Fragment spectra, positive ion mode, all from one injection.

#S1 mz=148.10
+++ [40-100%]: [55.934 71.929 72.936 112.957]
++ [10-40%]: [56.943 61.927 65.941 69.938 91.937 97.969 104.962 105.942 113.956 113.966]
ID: Reads as inorganic or metal-containing ion. (p = 0.80). tR 19.6 min.

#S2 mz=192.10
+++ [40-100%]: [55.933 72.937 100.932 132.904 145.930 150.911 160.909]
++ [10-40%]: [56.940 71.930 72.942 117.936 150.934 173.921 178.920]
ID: Reads as inorganic or metal-containing ion. (p = 0.80). tR 19.6 min.

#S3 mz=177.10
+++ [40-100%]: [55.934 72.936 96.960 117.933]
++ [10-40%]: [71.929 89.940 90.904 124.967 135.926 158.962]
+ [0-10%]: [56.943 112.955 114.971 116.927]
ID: Reads as inorganic or metal-containing ion. (p = 0.80). tR 19.6 min.

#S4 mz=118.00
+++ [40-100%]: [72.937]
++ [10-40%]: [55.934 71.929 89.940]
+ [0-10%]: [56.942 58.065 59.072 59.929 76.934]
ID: Reads as inorganic or metal-containing ion. (p = 0.80). tR 19.6 min.

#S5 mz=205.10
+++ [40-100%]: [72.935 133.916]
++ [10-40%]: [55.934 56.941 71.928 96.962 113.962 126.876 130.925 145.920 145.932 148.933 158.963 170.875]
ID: Reads as inorganic or metal-containing ion. This scan alone may not settle the call. (p = 0.78). tR 19.6 min.

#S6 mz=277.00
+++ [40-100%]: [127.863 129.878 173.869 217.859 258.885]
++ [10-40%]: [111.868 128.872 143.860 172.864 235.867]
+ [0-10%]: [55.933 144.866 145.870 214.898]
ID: Reads as inorganic or metal-containing ion. (p = 0.80). tR 19.6 min.

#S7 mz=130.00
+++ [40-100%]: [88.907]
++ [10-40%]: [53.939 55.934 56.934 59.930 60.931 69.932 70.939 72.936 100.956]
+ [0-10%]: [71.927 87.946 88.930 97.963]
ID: Reads as inorganic or metal-containing ion. (p = 0.80). tR 19.6 min.

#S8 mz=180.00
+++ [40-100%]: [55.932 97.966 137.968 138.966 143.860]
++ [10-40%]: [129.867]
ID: Reads as inorganic or metal-containing ion. This scan alone may not settle the call. (p = 0.78). tR 19.6 min.

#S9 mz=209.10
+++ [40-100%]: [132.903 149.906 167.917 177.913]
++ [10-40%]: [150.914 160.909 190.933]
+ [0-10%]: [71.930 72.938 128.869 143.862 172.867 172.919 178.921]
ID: Reads as inorganic or metal-containing ion. (p = 0.80). tR 19.6 min.

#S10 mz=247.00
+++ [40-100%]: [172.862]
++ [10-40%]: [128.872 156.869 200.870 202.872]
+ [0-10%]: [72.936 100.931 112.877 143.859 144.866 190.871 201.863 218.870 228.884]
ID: Reads as inorganic or metal-containing ion. (p = 0.80). tR 19.6 min.

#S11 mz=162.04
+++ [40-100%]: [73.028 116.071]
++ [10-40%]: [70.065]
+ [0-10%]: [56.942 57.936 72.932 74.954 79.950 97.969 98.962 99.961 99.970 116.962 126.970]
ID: Not annotated. tR 19.6 min.

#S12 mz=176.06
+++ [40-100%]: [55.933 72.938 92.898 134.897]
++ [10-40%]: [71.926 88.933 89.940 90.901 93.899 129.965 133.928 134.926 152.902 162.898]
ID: Reads as inorganic or metal-containing ion. (p = 0.80). tR 19.6 min.

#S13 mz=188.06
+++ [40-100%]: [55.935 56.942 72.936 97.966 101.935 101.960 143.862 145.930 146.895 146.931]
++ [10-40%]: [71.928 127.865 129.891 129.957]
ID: Reads as inorganic or metal-containing ion. (p = 0.80). tR 19.6 min.

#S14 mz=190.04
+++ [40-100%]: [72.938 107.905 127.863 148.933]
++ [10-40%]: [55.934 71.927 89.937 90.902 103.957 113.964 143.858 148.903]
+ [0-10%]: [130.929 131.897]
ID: Reads as inorganic or metal-containing ion. (p = 0.80). tR 19.6 min.

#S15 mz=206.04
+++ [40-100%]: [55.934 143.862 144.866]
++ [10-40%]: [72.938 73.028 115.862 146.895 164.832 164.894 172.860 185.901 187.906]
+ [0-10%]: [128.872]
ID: Reads as inorganic or metal-containing ion. (p = 0.80). tR 19.7 min.

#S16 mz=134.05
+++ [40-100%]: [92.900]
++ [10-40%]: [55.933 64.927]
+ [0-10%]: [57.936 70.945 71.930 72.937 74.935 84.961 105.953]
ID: Reads as inorganic or metal-containing ion. (p = 0.80). tR 19.7 min.

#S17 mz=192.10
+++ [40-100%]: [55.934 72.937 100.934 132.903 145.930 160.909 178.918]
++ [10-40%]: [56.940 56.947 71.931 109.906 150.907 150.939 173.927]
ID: Reads as inorganic or metal-containing ion. This scan alone may not settle the call. (p = 0.78). tR 19.7 min.

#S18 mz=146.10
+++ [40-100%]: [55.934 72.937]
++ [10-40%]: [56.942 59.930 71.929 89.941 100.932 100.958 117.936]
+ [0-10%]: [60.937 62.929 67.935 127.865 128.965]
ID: Reads as inorganic or metal-containing ion. (p = 0.80). tR 19.7 min.

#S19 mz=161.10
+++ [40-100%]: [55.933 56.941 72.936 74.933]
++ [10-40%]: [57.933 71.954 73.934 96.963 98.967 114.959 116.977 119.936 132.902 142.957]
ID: Reads as inorganic or metal-containing ion. (p = 0.80). tR 19.7 min.

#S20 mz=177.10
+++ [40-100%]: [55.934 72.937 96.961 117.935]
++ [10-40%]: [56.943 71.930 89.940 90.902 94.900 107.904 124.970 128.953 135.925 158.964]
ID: Reads as inorganic or metal-containing ion. (p = 0.80). tR 19.7 min.

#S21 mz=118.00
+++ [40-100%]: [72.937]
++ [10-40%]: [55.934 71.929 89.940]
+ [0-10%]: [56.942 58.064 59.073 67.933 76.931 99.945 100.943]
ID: Reads as inorganic or metal-containing ion. (p = 0.80). tR 19.7 min.

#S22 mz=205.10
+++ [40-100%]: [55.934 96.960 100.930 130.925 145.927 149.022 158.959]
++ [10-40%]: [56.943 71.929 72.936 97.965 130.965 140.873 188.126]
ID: Reads as inorganic or metal-containing ion. This scan alone may not settle the call. (p = 0.78). tR 19.7 min.

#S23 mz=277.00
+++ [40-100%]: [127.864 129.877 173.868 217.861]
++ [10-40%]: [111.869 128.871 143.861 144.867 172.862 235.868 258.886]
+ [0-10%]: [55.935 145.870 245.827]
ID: Reads as inorganic or metal-containing ion. (p = 0.80). tR 19.7 min.

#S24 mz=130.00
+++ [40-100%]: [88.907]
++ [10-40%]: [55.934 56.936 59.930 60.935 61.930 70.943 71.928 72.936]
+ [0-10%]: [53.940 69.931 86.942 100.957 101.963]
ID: Reads as inorganic or metal-containing ion. (p = 0.80). tR 19.7 min.

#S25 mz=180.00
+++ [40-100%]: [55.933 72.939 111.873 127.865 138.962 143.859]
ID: Reads as inorganic or metal-containing ion. (p = 0.80). tR 19.7 min.

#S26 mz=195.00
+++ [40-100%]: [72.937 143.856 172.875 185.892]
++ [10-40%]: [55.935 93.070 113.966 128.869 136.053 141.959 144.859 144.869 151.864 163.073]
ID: Reads as inorganic or metal-containing ion. (p = 0.80). tR 19.7 min.

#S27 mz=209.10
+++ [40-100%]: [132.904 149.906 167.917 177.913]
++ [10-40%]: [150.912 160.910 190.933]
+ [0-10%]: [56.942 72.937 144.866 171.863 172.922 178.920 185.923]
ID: Reads as inorganic or metal-containing ion. (p = 0.80). tR 19.7 min.

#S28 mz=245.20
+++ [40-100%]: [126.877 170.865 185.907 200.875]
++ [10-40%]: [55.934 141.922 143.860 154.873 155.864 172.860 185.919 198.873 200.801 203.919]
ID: Reads as inorganic or metal-containing ion. (p = 0.80). tR 19.7 min.

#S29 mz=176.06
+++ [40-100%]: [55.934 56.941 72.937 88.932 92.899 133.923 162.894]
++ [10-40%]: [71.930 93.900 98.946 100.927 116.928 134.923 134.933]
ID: Reads as inorganic or metal-containing ion. (p = 0.80). tR 19.7 min.

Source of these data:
Species: Mus musculus
Acquired on: ABI Sciex 5600 TripleTOF
Study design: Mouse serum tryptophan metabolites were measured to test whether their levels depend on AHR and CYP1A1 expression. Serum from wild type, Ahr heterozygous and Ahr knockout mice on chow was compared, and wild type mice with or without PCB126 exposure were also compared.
Treatment: PCB126
Material: serum
Genotype: wild type
This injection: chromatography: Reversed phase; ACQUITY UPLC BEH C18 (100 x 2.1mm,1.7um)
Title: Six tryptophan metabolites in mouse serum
